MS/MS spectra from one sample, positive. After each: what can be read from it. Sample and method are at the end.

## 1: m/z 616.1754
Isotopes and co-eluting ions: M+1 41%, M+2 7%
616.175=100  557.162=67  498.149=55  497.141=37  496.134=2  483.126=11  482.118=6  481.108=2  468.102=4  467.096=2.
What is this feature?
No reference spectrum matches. Candidate ion formulas, none certain: C24H36NNaO14P+ (score 0.30, explains 100%). Elutes at 1.6 min. Energy setting: 50.

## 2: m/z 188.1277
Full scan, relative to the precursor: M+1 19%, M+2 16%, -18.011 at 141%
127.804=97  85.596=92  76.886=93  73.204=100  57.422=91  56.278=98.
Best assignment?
Composition C9H18NO3+; not identified further. A better scan would help confirm this. Some main peaks are unassigned, so the spectrum may be mixed. Elutes at 1.7 min. Energy setting: 50.

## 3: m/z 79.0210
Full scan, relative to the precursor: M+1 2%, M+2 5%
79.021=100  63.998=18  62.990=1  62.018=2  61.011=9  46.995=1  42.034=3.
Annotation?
Likely Dimethyl sulfoxide, C[S+](C)[O-] (C2H6OS, [M+H]+). Elutes at 1.6 min. Energy setting: 50.
Ranked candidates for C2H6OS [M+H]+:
  77% Dimethyl sulfoxide, C[S+](C)[O-]
  23% other
Peak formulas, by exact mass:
  79.021 C2H7OS+ (precursor)
  62.990 CH3OS+ loss of CH4
  61.011 C2H5S+ loss of H2O
  46.995 CH3S+ loss of CH4O

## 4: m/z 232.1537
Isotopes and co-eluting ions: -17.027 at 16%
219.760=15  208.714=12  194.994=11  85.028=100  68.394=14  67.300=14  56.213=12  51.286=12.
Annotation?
Composition C11H22NO4+; not identified further. Elutes at 1.7 min. Energy setting: 50.
Peak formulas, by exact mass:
  85.028 C4H5O2+

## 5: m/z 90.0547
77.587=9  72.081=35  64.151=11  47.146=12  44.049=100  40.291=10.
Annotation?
Composition C3H8NO2+; not identified further. Possibly formed in the source. Elutes at 1.7 min. Energy setting: 50.
Peak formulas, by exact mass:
  44.049 C2H6N+ loss of CH2O2

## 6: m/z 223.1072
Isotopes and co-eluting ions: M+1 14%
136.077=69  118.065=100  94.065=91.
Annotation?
Likely formula C11H14N2O3 ([M+H]+, ion C11H15N2O3+). Elutes at 1.7 min. Energy setting: 50.
Ranked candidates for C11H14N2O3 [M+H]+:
  15% methyl 2-(4-acetamidophenyl)-2-aminoacetate, COC(=O)C(N)c1ccc(NC(C)=O)cc1
  3% Nc1ccc(C2C(CO)NC(=O)C2O)cc1
  82% other
Peak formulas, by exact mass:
  118.065 C8H8N+
  94.065 C6H8N+

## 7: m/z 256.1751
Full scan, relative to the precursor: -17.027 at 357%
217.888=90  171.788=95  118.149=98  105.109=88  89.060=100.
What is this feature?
Best ion formula, uncertain: C10H26NO6+. A better scan would help confirm this. Some main peaks are unassigned, so the spectrum may be mixed. Elutes at 1.6 min. Energy setting: 50.

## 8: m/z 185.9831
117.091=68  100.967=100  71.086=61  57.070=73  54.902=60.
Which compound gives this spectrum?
Likely inorganic or metal-containing ion. A better scan would help confirm this. The spectrum may be mixed. Elutes at 1.7 min. Energy setting: 50.

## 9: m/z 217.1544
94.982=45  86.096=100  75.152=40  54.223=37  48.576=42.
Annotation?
Composition C10H21N2O3+; not identified further. A better scan would help confirm this. Some main peaks are unassigned, so the spectrum may be mixed. Elutes at 1.7 min. Energy setting: 50.

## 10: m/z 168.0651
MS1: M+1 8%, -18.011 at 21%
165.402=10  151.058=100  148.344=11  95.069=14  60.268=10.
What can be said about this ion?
Best ion formula, uncertain: C8H10NO3+. Some main peaks are unassigned, so the spectrum may be mixed. Elutes at 1.7 min. Energy setting: 50.

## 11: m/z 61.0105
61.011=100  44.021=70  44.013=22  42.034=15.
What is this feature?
Best ion formula, uncertain: C2H5S+. Another ion of the same compound would help confirm this. The spectrum may be mixed. Elutes at 1.7 min. Energy setting: 50.

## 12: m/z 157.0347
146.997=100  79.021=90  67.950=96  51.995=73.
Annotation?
Composition C4H13O2S2+; not identified further. A better scan would help confirm this. Some main peaks are unassigned, so the spectrum may be mixed. Elutes at 1.7 min. Energy setting: 50.

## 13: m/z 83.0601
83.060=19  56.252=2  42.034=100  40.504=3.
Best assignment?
Composition C4H7N2+; not identified further. A better scan would help confirm this. Elutes at 1.6 min. Energy setting: 50.
Peak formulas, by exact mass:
  83.060 C4H7N2+ (precursor)
  42.034 C2H4N+ loss of C2H3N

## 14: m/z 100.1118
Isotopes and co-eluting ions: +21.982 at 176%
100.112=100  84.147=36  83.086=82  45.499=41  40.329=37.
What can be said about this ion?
Composition C6H14N+; not identified further. A better scan would help confirm this. Elutes at 1.7 min. Energy setting: 50.

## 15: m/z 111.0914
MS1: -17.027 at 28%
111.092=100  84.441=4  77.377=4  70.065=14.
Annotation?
Composition C6H11N2+; not identified further. A better scan would help confirm this. Elutes at 1.7 min. Energy setting: 50.
Peak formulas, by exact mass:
  111.092 C6H11N2+ (precursor)
  70.065 C4H8N+ loss of C2H3N

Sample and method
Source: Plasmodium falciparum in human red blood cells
Acquired on: Thermo Orbitrap Exploris 240
This injection: material: red blood cells; strain: PfD7-GFP; time: 12 h; dose: 41 µM; health: infected; chromatography: HILIC; Atlantis Premier BEH Z-HILIC (100 x 2.1mm, 1.7um)
Data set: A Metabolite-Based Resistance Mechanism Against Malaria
